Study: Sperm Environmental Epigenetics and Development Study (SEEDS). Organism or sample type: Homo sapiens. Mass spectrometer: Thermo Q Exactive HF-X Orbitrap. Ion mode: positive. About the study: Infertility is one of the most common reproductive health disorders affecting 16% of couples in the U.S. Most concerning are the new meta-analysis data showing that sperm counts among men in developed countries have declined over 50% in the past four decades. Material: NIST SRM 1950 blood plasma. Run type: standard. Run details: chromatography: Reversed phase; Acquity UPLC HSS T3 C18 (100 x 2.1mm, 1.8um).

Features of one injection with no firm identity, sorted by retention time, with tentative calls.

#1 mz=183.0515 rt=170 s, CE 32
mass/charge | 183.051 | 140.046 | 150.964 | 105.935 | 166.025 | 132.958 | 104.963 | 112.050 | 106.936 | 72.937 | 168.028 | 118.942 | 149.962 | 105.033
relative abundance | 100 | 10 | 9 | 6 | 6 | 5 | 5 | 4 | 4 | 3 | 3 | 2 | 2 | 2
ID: Ion C6H7N4O3+, likely [M+H]+ of C6H6N4O3; structure open. The spectrum may be mixed.

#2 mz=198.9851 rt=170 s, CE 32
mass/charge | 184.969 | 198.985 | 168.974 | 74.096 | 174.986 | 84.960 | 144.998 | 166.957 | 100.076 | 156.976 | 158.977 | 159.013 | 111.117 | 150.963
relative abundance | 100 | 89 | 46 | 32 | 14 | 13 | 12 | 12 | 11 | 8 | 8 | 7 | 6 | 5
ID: Reads as inorganic or metal-containing ion. The spectrum may be mixed.

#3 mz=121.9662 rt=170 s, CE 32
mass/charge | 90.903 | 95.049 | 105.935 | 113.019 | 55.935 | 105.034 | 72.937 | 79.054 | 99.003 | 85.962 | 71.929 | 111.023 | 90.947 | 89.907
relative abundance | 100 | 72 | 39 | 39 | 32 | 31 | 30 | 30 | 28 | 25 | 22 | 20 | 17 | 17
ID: No confident match or formula. The spectrum may be mixed.
